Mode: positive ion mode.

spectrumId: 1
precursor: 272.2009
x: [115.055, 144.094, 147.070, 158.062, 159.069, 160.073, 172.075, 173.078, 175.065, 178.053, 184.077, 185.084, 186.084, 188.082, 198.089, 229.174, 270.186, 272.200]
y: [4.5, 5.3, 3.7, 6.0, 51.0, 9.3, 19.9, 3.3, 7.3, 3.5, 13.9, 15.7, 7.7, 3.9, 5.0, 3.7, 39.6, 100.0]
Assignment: The ion is C18H26NO+. This scan alone may not settle the call. Observed at 220 s.

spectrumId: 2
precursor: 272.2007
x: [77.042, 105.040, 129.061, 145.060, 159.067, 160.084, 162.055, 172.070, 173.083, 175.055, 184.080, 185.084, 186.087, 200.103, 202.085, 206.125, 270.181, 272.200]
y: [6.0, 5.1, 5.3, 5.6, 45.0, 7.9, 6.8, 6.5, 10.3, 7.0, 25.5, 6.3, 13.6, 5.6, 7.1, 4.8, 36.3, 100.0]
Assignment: The ion is C18H26NO+. This scan alone may not settle the call. Observed at 218 s.

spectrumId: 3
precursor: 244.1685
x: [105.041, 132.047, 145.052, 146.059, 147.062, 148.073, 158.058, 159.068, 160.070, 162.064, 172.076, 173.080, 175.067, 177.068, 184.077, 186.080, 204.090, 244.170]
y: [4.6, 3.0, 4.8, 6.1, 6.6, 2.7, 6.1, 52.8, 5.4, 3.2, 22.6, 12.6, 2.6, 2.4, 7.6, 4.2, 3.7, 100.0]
ion: [null, null, null, "C9H8NO+ (*c1cc(=O)c2ccccc2[nH]1)", null, null, "C10H8NO+ (*Cc1cc(=O)c2ccccc2[nH]1)", null, null, null, "C11H10NO+ (*CCc1cc(=O)c2ccccc2[nH]1)", null, null, null, null, null, null, null]
Assignment: [M+H]+ of C16H21NO, probably HHQ, CCCCCCCc1cc(=O)c2ccccc2[nH]1. This scan alone may not settle the call. Observed at 222 s.
Ranked candidates for C16H21NO [M+H]+: HHQ, CCCCCCCc1cc(=O)c2ccccc2[nH]1 0.73; something else 0.27

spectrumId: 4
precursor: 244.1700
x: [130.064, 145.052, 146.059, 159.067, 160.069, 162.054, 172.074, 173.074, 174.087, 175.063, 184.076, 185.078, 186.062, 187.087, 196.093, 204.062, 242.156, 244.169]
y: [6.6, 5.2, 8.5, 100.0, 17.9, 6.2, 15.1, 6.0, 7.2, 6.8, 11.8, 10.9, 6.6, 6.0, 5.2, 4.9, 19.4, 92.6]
ion: ["C9H8N+", null, "C9H8NO+ (*c1cc(=O)c2ccccc2[nH]1)", null, null, null, null, null, null, null, null, null, null, null, null, null, null, "C16H22NO+ precursor"]
Assignment: [M+H]+ of C16H21NO, probably HHQ, CCCCCCCc1cc(=O)c2ccccc2[nH]1. Likely class: Quinolines and derivatives. This scan alone may not settle the call. Observed at 218 s.
Ranked candidates for C16H21NO [M+H]+: HHQ, CCCCCCCc1cc(=O)c2ccccc2[nH]1 0.79; something else 0.21

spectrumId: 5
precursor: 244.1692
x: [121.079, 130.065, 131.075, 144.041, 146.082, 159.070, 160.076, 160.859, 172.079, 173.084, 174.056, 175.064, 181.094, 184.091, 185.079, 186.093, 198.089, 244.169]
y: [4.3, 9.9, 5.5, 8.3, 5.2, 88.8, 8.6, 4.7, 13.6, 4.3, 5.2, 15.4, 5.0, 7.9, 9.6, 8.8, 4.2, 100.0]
ion: [null, "C9H8N+", null, null, null, null, "C10H10NO+ (loss of C6H12)", null, null, null, null, null, null, null, null, "C12H12NO+ (loss of C4H10)", null, "C16H22NO+ precursor"]
Assignment: C16H22NO+; most likely C16H21NO as [M+H]+. No structure assigned. Observed at 220 s.

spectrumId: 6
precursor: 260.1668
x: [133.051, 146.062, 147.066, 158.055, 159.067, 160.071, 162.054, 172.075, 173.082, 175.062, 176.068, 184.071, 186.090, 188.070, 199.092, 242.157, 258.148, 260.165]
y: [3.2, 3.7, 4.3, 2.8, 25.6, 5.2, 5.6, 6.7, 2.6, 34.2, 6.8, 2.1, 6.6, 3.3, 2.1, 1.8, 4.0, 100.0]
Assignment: Likely calcium adduct ion: CaC15H26N+. Observed at 220 s.

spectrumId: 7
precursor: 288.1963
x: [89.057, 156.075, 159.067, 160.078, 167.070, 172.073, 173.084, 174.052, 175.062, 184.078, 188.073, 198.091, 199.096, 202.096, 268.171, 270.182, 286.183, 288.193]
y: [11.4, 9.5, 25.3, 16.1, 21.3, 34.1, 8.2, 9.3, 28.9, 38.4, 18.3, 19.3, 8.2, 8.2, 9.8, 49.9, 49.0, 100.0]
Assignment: The ion is C18H26NO2+. Observed at 218 s.

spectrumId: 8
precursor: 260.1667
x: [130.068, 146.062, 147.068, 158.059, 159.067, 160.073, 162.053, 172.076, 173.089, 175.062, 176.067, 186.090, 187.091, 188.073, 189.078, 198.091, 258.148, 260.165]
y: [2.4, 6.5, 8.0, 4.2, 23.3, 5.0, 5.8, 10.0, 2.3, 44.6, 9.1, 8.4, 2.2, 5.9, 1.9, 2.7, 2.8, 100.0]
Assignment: Likely calcium adduct ion: CaC15H26N+. Observed at 224 s.

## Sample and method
Species: Pseudomonas aeruginosa
Mass spectrometer: microTOF LC
Strain: PA14
Genotype: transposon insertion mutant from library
Extract: ethyl acetate/methanol
Dataset: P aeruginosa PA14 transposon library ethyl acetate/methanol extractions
